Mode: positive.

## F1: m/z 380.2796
333.0385 -- 3, 325.8096 -- 4, 269.1112 -- 3, 221.8195 -- 3, 193.0493 -- 6 [C10H9O4+], 184.0498 -- 3, 173.1287 -- 5, 153.1465 -- 11, 152.1432 -- 100 [C10H18N+], 142.1560 -- 3, 135.1168 -- 22 [C10H15+], 123.0441 -- 5 [C7H7O2+], 91.8872 -- 7, 86.0969 -- 6 [C5H12N+], 84.0812 -- 3, 70.0658 -- 6 [C4H8N+]
Interpretation: Tentative composition C22H38NO4+. Elutes at 2.1 min.

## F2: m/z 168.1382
168.1382 -- 100 [C10H18NO+ precursor], 151.1117 -- 17 [C10H15O+], 151.0751 -- 7, 150.0631 -- 3, 149.0959 -- 2, 147.0249 -- 2, 146.0297 -- 10, 133.1012 -- 2 [C10H13+], 133.0647 -- 3, 128.9710 -- 3, 128.0193 -- 11, 126.9721 -- 2, 125.1074 -- 4, 125.0961 -- 2 [C8H13O+], 125.0597 -- 13, 123.0807 -- 10 [C8H11O+], 118.0350 -- 5, 111.0443 -- 4, 110.0684 -- 3, 110.0087 -- 3, 109.0650 -- 18 [C7H9O+], 108.0891 -- 2, 107.0858 -- 7 [C8H11+], 105.0702 -- 5 [C8H9+], 100.1124 -- 3 [C6H14N+], 99.0444 -- 2, 97.0653 -- 2 [C6H9O+], 95.0860 -- 9 [C7H11+], 93.0703 -- 3 [C7H9+], 91.0547 -- 5 [C7H7+], 85.0653 -- 4 [C5H9O+], 84.9602 -- 8, 81.0705 -- 10 [C6H9+], 79.0548 -- 3 [C6H7+], 71.0498 -- 2 [C4H7O+], 67.0549 -- 3 [C5H7+]
Interpretation: C10H18NO+; most likely C10H17NO as [M+H]+. No structure assigned. Elutes at 1.1 min.

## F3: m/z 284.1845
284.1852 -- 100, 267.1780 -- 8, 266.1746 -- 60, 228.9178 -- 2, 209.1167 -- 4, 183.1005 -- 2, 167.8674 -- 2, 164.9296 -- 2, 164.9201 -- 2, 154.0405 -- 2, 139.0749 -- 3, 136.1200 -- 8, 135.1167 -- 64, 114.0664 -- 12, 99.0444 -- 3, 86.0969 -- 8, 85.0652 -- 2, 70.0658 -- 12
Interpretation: Mass differences fit H2O to 266.1746. Ranked ion formulas (unconfirmed): C15H26NO4+, score 0.59. Top candidate: [M+H]+ of C15H25NO4. Assuming C15H26NO4+: fragments: 266.1746 C15H24NO3+, 209.1167 C12H17O3+, 139.0749 C8H11O2+, 135.1167 C10H15+, 99.0444 C5H7O2+, 86.0969 C5H12N+, 70.0658 C4H8N+. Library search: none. Elutes at 2.1 min.

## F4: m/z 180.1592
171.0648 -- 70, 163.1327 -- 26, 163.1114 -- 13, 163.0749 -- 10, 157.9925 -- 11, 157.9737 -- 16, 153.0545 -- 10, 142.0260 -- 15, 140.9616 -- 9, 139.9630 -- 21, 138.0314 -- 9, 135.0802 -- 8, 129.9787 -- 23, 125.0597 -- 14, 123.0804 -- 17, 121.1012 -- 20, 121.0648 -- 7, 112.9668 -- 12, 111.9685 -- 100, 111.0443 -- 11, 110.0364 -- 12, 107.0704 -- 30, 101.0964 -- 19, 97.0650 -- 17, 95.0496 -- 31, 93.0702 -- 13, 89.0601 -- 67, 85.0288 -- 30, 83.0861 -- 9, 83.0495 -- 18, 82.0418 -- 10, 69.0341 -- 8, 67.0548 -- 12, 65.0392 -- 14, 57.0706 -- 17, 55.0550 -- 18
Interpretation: Tentative composition C8H22NO3+. Some main peaks are unassigned, so the spectrum may be mixed. Elutes at 2.9 min.

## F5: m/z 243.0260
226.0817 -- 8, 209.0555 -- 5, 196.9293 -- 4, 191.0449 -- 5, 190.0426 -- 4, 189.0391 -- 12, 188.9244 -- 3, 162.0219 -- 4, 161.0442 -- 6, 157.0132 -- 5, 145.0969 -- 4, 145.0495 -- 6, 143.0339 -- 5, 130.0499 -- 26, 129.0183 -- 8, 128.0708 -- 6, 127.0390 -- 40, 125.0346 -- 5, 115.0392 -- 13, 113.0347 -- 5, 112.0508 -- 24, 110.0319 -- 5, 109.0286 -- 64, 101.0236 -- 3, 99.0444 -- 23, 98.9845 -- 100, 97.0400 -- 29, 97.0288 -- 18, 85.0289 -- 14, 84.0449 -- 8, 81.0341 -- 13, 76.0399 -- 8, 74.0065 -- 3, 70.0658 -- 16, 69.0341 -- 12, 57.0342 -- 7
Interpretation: By mass alone: 157.0132 C6H5O5+, 145.0495 C6H9O4+, 129.0183 C5H5O4+, 115.0392 C5H7O3+, 113.0347 C4H5N2O2+, 112.0508 C4H6N3O+, 109.0286 C6H5O2+, 99.0444 C5H7O2+, 97.0400 C4H5N2O+, 97.0288 C5H5O2+, 85.0289 C4H5O2+, 84.0449 C4H6NO+, 81.0341 C5H5O+. Formula: undetermined. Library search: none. Elutes at 0.3 min.

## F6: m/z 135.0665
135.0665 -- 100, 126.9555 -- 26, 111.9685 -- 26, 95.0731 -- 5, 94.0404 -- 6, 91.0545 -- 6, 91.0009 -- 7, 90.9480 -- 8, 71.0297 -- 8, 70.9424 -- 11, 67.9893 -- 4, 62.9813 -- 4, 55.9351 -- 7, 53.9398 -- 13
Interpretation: Tentative composition C6H7N4+. A better scan would help confirm this. Elutes at 8.6 min.

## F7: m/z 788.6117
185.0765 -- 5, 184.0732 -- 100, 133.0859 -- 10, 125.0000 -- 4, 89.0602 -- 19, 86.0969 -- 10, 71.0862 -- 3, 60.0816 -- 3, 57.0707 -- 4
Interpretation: By mass alone: 133.0859 C6H13O3+, 89.0602 C4H9O2+, 86.0969 C5H12N+. Commonly read as 89.0602 (polyethylene glycol unit), though other structures fit. Formula: undetermined. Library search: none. Elutes at 6.1 min.

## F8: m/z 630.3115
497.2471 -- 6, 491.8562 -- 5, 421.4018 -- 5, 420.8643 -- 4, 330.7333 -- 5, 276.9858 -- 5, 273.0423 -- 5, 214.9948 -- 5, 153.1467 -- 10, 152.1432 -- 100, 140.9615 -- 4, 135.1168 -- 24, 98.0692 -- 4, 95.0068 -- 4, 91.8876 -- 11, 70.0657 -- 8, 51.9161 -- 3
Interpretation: By mass alone: 152.1432 C10H18N+, 135.1168 C10H15+, 70.0657 C4H8N+. Ranked ion formulas (unconfirmed): C30H48NO13+, score 0.42. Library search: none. Elutes at 2.1 min.

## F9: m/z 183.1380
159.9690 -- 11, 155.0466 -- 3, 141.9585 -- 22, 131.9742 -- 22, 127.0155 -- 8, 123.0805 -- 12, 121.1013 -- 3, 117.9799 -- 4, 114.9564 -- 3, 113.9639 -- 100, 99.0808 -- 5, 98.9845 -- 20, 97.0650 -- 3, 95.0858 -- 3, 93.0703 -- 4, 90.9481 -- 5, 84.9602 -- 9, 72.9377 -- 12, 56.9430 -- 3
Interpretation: C11H19O2+; most likely C11H18O2 as [M+H]+. No structure assigned. Some main peaks are unassigned, so the spectrum may be mixed. Elutes at 3.1 min.

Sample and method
Species: Homo sapiens
Mass spectrometer: Q Exactive
Study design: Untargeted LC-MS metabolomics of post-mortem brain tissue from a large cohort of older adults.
Material: brain tissue
Title: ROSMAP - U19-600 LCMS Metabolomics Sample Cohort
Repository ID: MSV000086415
